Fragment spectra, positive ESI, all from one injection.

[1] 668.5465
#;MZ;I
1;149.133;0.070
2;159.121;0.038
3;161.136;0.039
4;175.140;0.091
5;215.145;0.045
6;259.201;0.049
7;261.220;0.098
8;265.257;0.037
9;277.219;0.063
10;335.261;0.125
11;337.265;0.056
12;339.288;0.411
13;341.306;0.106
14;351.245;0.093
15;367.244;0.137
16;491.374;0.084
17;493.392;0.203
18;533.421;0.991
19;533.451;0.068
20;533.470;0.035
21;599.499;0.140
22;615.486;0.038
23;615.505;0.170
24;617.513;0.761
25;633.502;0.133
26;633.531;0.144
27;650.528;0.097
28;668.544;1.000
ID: Best ion formula, uncertain: C39H74NO7+. This scan alone may not settle the call. Retention time: 5.7 min.

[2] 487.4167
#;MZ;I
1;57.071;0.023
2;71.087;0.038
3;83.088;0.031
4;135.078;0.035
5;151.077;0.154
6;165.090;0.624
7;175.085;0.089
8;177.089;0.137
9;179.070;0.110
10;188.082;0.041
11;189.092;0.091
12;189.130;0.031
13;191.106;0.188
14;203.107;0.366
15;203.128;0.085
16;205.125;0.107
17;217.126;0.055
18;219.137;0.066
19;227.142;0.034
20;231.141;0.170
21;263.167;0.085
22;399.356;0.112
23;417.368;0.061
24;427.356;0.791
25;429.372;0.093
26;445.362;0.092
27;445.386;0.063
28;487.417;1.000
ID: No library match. Formula candidates: C32H55O3+ (score 0.36, explains 48%). Retention time: 5.8 min.

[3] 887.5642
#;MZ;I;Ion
1;184.074;0.020;
2;269.226;0.018;
3;341.305;0.109;C21H41O3+
4;583.323;0.016;
5;627.535;1.000;C41H71O4+
6;702.551;0.013;
7;887.566;0.264;C47H84O13P+ (precursor)
ID: A weak lead: PI 38:4, C47H83O13P, [M+H]+. Retention time: 5.9 min.

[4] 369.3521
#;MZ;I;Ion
1;81.072;0.036;
2;93.072;0.018;
3;95.087;0.041;
4;105.071;0.019;
5;109.103;0.035;
6;119.086;0.035;C9H11+
7;121.103;0.025;
8;123.117;0.022;C9H15+
9;133.102;0.040;C10H13+
10;135.118;0.065;
11;147.117;0.128;C11H15+
12;149.134;0.047;C11H17+
13;161.133;0.122;C12H17+
14;175.148;0.052;C13H19+
15;189.164;0.031;C14H21+
16;201.164;0.020;C15H21+
17;203.181;0.028;C15H23+
18;215.180;0.039;C16H23+
19;217.195;0.018;C16H25+
20;219.211;0.021;C16H27+
21;229.194;0.021;C17H25+
22;233.226;0.028;C17H29+
23;243.212;0.034;C18H27+
24;257.227;0.031;C19H29+
25;259.243;0.032;C19H31+
26;273.258;0.020;C20H33+ loss of C7H12
27;287.273;0.030;C21H35+ loss of C6H10
28;369.353;1.000;C27H45+ (precursor)
ID: [M+H-H2O]+ of C27H46O; a weak lead is Cholesterol, CC(C)CCCC(C)C1CCC2C3CC=C4CC(O)CCC4(C)C3CCC12C or something close to it. Likely class: Steroids and steroid derivatives. Retention time: 6.0 min.
Possible structures for C27H46O [M+H-H2O]+ (probability): Cholesterol, CC(C)CCCC(C)C1CCC2C3CC=C4CC(O)CCC4(C)C3CCC12C 30%; not listed 70%

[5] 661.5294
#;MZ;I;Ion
1;83.089;0.016;
2;95.086;0.011;
3;256.263;0.022;
4;264.270;0.123;C18H34N+
5;264.294;0.011;
6;280.266;0.093;
7;381.234;0.014;
8;405.264;0.023;
9;430.385;0.029;
10;489.358;0.018;
11;502.499;0.363;C34H64NO+
12;520.509;1.000;C34H66NO2+
13;520.550;0.021;
14;526.472;0.011;
15;600.468;0.034;
16;600.485;0.023;
17;625.457;0.017;
18;641.483;0.018;
19;643.394;0.012;
20;643.453;0.064;
21;643.486;0.018;
22;643.520;0.224;C36H72N2O5P+ loss of H2O
23;659.428;0.018;
24;661.529;0.830;C36H74N2O6P+ (precursor)
ID: Probably PE-Cer 34:1;O2, C36H73N2O6P, as [M+H]+. Retention time: 6.0 min.

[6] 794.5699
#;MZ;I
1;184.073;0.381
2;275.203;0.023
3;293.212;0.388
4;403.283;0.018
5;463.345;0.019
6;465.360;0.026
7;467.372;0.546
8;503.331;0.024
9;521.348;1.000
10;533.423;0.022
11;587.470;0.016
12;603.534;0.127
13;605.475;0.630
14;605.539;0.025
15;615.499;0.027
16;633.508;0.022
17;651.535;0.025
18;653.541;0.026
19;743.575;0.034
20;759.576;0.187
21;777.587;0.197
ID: Composition C45H81NO8P+; not identified further. Retention time: 6.0 min.

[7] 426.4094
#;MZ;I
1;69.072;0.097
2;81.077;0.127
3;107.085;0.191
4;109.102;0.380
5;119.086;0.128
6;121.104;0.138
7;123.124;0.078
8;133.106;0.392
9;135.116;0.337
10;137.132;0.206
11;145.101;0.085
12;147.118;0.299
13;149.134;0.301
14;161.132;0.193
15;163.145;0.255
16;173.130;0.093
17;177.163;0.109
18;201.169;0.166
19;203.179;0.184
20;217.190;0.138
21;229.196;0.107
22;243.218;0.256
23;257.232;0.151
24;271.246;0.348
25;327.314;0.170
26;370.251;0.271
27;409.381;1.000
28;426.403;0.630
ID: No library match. No formula scored well. Low-mass fragments fit 161.132 C12H17+, 145.101 C11H13+, 137.132 C10H17+, 119.086 C9H11+, 109.102 C8H13+, 107.085 C8H11+. Retention time: 6.1 min.

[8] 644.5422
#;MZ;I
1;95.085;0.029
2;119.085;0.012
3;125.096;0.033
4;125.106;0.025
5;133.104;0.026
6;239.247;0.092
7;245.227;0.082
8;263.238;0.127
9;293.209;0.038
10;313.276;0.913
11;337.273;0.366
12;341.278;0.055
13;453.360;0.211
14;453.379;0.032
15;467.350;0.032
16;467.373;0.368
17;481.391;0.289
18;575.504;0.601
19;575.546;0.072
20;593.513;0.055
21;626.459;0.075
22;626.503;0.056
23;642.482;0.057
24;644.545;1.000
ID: Best ion formula, uncertain: C37H74NO7+. Retention time: 6.1 min.

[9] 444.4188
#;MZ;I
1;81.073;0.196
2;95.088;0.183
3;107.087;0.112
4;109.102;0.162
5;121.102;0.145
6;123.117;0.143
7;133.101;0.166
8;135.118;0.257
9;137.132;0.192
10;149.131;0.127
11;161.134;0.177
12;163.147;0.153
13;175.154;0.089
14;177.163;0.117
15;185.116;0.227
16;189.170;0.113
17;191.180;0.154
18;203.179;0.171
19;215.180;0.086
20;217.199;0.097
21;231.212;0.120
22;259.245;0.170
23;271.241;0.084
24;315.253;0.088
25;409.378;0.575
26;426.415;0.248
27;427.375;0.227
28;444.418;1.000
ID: Composition C30H54NO+; not identified further. This scan alone may not settle the call. Retention time: 6.1 min.

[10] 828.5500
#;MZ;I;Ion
1;146.985;0.007;
2;184.073;0.023;
3;277.220;0.008;
4;293.210;0.010;C16H30NaO3+
5;341.300;0.009;
6;467.374;0.012;
7;533.401;0.009;C36H53O3+
8;534.415;0.008;
9;551.505;0.008;
10;572.371;0.014;
11;615.510;0.008;
12;617.504;0.008;
13;623.513;0.021;
14;627.533;0.010;
15;629.537;0.013;
16;643.558;0.012;
17;645.484;0.100;
18;645.551;0.008;
19;653.544;0.016;
20;655.569;0.052;C43H75O4+
21;740.470;0.007;
22;741.440;0.007;
23;769.476;0.117;C43H71NaO8P+ loss of C3H9N
24;770.567;0.014;
25;810.597;0.045;
26;810.637;0.013;
27;811.601;0.007;
28;828.556;1.000;C46H80NNaO8P+ (precursor)
ID: Best ion formula, uncertain: C46H80NNaO8P+. Retention time: 6.1 min.

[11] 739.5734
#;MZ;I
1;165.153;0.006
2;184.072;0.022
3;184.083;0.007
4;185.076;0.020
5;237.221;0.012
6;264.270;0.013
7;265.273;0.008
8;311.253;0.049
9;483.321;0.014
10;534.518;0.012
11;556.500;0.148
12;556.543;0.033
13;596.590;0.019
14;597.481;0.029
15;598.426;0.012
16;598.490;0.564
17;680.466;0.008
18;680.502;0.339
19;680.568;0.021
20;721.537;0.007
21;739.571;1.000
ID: Best ion formula, uncertain: C40H81N2NaO6P+. Retention time: 6.2 min.

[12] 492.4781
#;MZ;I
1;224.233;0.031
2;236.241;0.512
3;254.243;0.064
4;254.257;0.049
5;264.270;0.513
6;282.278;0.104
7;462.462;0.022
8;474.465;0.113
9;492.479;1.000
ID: Composition C32H62NO2+; not identified further. This scan alone may not settle the call. Retention time: 6.2 min.

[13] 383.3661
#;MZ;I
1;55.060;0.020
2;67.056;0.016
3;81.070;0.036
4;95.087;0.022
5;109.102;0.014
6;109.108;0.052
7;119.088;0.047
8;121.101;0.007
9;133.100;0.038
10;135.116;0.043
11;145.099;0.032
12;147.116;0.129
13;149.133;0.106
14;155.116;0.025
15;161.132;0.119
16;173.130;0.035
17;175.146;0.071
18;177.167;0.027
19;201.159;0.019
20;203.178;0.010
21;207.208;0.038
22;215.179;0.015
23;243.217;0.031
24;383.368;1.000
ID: Best ion formula, uncertain: C28H47+. Retention time: 6.3 min.

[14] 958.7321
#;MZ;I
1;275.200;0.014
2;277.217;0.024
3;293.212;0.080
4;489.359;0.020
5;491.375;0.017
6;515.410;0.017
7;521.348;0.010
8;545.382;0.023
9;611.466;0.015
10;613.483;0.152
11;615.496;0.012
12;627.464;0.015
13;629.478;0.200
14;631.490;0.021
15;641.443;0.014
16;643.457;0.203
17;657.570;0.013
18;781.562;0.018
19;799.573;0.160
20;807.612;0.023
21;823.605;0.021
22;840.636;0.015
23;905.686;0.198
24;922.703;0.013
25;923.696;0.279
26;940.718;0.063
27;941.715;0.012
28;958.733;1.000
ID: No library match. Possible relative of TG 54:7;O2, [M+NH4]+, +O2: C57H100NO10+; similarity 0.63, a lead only. No formula scored well. Mass differences fit H2O + NH3 to 923.696. Retention time: 6.4 min.

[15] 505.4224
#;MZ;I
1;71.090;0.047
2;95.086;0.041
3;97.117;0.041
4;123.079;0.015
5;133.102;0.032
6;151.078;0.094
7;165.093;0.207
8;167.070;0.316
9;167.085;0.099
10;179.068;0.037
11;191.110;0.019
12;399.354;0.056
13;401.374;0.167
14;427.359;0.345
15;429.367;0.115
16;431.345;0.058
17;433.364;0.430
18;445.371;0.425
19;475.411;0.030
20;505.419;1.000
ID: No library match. No formula scored well. Low-mass fragments fit 133.102 C10H13+, 95.086 C7H11+. Retention time: 6.4 min.

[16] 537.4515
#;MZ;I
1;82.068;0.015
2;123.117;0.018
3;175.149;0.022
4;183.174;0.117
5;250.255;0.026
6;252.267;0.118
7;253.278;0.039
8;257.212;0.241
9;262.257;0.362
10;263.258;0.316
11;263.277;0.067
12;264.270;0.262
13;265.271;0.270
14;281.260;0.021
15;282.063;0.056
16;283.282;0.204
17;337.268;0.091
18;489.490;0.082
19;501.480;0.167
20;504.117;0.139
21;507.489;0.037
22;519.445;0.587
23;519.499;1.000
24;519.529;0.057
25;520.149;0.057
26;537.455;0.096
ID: Composition C33H61O5+; not identified further. Much of the strong signal is not assigned to this ion. Retention time: 6.4 min.

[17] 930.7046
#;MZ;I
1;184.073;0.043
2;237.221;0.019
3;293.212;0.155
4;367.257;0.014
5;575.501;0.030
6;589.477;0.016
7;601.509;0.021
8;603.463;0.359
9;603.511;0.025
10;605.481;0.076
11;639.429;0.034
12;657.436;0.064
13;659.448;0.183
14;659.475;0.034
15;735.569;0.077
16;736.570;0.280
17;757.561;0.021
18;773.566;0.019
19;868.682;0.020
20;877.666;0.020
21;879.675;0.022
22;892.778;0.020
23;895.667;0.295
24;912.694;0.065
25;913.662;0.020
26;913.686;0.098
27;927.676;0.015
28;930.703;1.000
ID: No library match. No formula scored well. Mass differences fit H2O to 912.694, H2O + NH3 to 895.667. Retention time: 6.5 min.

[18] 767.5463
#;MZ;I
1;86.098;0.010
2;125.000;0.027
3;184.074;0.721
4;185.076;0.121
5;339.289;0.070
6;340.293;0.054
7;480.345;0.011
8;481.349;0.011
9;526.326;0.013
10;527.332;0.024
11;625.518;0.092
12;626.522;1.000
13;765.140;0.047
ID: Best ion formula, uncertain: C43H77NO8P+. What was isolated is the M+1 isotope of that ion. Retention time: 6.5 min.

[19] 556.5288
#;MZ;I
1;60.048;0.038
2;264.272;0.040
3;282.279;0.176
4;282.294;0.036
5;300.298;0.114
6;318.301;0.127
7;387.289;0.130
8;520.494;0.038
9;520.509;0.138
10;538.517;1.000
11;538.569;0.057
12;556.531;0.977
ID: Best ion formula, uncertain: C34H70NO4+. Retention time: 6.5 min.

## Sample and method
Source given for the study: Homo sapiens/Rattus norvegicus
Method: QTOF positive mode
Title: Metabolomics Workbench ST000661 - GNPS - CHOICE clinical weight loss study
